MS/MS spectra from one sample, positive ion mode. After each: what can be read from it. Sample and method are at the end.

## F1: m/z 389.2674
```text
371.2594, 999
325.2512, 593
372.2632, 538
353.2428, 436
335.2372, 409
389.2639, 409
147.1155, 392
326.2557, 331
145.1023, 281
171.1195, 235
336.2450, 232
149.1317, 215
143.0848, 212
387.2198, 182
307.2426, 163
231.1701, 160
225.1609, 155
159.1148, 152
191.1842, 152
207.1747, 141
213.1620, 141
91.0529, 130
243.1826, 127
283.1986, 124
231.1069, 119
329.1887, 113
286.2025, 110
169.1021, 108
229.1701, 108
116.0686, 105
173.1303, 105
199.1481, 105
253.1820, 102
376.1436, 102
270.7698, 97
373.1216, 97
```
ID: Ion formula C24H37O4+; adduct and structure open. tR 5.1 min.

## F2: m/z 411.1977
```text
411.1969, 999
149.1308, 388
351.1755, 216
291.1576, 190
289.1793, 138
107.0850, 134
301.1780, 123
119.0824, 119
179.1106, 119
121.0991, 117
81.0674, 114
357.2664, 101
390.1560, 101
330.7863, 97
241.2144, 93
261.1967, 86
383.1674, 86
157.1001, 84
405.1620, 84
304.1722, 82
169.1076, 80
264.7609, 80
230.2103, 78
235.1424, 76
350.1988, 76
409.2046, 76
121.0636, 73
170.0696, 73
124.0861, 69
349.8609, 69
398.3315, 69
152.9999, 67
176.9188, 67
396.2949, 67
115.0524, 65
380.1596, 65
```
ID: Ion formula probably C19H32NaO8+. This scan alone may not settle the call. tR 5.1 min.
Peak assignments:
411.1969 precursor
383.1674 C17H28NaO8+ (C2H4 lost)
351.1755 C17H28NaO6+ (C2H4O2 lost)
291.1576 C17H23O4+ (C2H9NaO4 lost)
289.1793 C18H25O3+ (CH7NaO5 lost)
241.2144 C15H29O2+ (C4H3NaO6 lost)
157.1001 C12H13+
149.1308 C11H17+
121.0991 C9H13+
121.0636 C8H9O+
115.0524 C9H7+
107.0850 C8H11+

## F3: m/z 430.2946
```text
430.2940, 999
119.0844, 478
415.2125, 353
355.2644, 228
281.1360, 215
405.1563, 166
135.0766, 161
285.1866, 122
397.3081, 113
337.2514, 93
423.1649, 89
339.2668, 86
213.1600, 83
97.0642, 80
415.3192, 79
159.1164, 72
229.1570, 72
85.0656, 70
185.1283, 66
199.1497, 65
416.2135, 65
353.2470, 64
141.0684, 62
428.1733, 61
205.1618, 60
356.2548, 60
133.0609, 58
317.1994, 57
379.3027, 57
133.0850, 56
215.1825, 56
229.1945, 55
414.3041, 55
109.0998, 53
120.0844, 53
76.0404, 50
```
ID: Ion formula probably C26H40NO4+. This scan alone may not settle the call. tR 5.2 min.

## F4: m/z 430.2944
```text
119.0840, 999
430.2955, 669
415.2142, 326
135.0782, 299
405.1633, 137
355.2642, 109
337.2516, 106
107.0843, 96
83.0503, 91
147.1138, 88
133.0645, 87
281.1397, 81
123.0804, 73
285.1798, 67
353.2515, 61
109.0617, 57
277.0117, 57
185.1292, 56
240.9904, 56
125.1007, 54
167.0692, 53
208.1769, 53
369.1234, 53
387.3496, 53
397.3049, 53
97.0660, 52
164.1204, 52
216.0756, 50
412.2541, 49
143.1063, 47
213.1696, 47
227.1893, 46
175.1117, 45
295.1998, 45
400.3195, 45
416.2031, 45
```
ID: Ion formula probably C26H40NO4+. tR 5.2 min.
Peak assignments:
430.2955 precursor
337.2516 C24H33O+ (C2H7NO3 lost)
175.1117 C12H15O+
167.0692 C9H11O3+
143.1063 C8H15O2+
135.0782 C9H11O+
133.0645 C9H9O+
123.0804 C8H11O+
119.0840 C9H11+
107.0843 C8H11+

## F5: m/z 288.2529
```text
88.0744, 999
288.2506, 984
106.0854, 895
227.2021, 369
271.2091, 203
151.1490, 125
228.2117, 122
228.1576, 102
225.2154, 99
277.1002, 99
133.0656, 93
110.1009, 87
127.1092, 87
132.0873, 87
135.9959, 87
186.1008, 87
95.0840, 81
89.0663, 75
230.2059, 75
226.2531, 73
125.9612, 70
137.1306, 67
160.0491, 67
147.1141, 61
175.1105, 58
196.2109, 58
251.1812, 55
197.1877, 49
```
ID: [M+H]+ of C16H33NO3; a weak lead is Lauryl diethanolamide, CCCCCCCCCCCC(=O)N(CCO)CCO or something close to it. Class: Fatty Acyls. tR 5.2 min.
Peak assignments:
288.2506 precursor
197.1877 C13H25O+ (C3H9NO2 lost)
137.1306 C10H17+ (C6H17NO3 lost)
106.0854 C4H12NO2+ (C12H22O lost)
95.0840 C7H11+ (C9H23NO3 lost)
88.0744 C4H10NO+
Chance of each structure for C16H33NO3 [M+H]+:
Lauryl diethanolamide, CCCCCCCCCCCC(=O)N(CCO)CCO: 0.56
something else: 0.44

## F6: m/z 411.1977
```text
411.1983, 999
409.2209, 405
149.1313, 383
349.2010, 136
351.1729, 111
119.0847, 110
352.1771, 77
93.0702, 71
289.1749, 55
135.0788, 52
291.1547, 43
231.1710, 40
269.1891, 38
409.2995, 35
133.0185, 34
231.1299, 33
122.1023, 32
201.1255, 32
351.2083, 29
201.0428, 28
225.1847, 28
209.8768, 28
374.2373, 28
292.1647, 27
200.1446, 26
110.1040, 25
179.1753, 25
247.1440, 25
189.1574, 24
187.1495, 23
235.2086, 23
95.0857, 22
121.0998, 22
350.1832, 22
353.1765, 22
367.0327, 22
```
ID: C19H32NaO8+; most likely C19H32O8 as [M+Na]+. No structure assigned. tR 5.2 min.
Peak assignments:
411.1983 precursor
351.1729 C17H28NaO6+ (C2H4O2 lost)
289.1749 C16H26NaO3+ (C3H6O5 lost)
225.1847 C14H25O2+ (C5H7NaO6 lost)
201.1255 C14H17O+
149.1313 C11H17+
135.0788 C9H11O+
121.0998 C9H13+
119.0847 C9H11+
95.0857 C7H11+
93.0702 C7H9+

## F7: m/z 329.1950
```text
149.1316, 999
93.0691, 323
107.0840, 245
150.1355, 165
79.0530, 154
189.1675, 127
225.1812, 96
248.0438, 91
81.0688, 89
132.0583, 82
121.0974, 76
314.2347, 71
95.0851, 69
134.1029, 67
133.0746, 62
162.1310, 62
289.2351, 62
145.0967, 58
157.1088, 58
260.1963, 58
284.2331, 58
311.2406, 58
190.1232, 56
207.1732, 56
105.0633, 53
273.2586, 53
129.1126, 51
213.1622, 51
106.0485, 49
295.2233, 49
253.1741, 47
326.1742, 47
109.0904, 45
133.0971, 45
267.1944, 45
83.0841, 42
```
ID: C17H29O6+; most likely C17H28O6 as [M+H]+. No structure assigned. This scan alone may not settle the call. tR 5.2 min.
Peak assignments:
267.1944 C16H27O3+ (CH2O3 lost)
213.1622 C16H21+ (CH8O6 lost)
207.1732 C14H23O+ (C3H6O5 lost)
149.1316 C11H17+ (C6H12O6 lost)
107.0840 C8H11+
95.0851 C7H11+
93.0691 C7H9+
83.0841 C6H11+
81.0688 C6H9+
79.0530 C6H7+

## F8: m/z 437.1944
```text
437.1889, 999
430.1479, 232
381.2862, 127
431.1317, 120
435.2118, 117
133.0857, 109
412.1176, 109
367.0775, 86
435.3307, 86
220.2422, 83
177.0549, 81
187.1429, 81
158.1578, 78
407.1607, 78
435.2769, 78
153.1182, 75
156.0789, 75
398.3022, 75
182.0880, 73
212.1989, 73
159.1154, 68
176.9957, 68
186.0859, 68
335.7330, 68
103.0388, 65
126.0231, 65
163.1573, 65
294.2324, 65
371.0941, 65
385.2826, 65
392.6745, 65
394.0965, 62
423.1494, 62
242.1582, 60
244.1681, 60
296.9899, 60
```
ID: Ion formula probably C24H30NaO6+. This scan alone may not settle the call. tR 5.2 min.

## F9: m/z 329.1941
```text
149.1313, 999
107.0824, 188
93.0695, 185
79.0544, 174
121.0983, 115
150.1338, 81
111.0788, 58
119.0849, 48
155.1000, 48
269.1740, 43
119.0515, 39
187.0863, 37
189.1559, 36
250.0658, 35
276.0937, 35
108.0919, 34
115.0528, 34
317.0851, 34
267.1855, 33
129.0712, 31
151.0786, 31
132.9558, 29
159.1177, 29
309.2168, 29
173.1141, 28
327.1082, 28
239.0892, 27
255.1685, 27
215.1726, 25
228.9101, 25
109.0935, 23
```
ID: C17H29O6+; most likely C17H28O6 as [M+H]+. No structure assigned. Class: Carboxylic acids and derivatives. tR 5.2 min.
Peak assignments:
269.1740 C15H25O4+ (C2H4O2 lost)
149.1313 C11H17+ (C6H12O6 lost)
119.0849 C9H11+
111.0788 C7H11O+
93.0695 C7H9+
79.0544 C6H7+

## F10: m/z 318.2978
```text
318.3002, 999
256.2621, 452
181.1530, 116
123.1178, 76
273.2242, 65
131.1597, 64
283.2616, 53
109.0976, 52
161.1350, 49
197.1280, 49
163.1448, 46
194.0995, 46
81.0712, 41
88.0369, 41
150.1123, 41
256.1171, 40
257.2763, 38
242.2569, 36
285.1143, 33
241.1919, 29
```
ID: Ion formula C18H40NO3+; adduct and structure open. This scan alone may not settle the call. tR 5.2 min.

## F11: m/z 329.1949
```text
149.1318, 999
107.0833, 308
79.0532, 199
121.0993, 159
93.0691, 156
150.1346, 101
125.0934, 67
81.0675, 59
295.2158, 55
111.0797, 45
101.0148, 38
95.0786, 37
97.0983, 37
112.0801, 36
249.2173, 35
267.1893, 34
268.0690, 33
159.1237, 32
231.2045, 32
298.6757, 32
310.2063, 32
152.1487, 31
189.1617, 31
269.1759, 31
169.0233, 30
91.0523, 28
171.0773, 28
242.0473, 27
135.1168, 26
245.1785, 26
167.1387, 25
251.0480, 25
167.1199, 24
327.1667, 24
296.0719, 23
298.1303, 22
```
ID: Ion formula C17H29O6+; adduct and structure open. This scan alone may not settle the call. tR 5.2 min.
Peak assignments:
149.1318 C11H17+ (C6H12O6 lost)
121.0993 C9H13+
111.0797 C7H11O+
93.0691 C7H9+
79.0532 C6H7+

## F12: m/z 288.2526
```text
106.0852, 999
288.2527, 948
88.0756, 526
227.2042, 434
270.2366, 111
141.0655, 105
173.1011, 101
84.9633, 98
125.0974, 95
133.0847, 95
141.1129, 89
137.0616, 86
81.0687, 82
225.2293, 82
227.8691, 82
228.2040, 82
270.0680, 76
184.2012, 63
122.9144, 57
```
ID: [M+H]+ of C16H33NO3; a weak lead is Lauryl diethanolamide, CCCCCCCCCCCC(=O)N(CCO)CCO or something close to it. This scan alone may not settle the call. tR 5.2 min.
Peak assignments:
288.2527 precursor
106.0852 C4H12NO2+ (C12H22O lost)
88.0756 C4H10NO+
81.0687 C6H9+
Chance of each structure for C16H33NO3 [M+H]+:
Lauryl diethanolamide, CCCCCCCCCCCC(=O)N(CCO)CCO: 0.35
something else: 0.65

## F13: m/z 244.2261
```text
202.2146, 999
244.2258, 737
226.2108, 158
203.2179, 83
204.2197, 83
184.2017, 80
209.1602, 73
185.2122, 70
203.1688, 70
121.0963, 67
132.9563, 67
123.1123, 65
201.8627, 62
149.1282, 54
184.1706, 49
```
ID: Ion formula C14H30NO2+; adduct and structure open. This scan alone may not settle the call. tR 5.2 min.
Peak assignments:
244.2258 precursor
202.2146 C12H28NO+ (C2H2O lost)

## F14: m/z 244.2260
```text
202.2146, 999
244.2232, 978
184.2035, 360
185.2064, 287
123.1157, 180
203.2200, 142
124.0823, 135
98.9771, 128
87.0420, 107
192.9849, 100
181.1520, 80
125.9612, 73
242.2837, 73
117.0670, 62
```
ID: Ion formula C14H30NO2+; adduct and structure open. This scan alone may not settle the call. tR 5.3 min.
Peak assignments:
244.2232 precursor
202.2146 C12H28NO+ (C2H2O lost)
184.2035 C12H26N+ (C2H4O2 lost)
123.1157 C9H15+ (C5H15NO2 lost)

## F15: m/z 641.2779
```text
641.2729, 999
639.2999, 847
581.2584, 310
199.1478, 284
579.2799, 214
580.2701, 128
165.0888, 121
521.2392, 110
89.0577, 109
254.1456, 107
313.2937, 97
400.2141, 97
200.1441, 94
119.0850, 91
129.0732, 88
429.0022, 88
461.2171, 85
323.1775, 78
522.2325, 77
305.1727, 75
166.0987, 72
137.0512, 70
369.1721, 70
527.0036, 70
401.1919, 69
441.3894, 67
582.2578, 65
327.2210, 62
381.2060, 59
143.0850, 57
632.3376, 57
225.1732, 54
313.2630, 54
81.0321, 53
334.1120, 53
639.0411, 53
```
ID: Ion formula probably C29H46NaO14+. This scan alone may not settle the call. tR 5.3 min.

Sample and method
Organism: Homo sapiens
Mass spectrometer: maXis impact HD
Extract: 90% ethanol-water
Material: stool (fecal swab)
Method: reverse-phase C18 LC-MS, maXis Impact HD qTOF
Data set: American Gut Phase 1 - Metabolomics
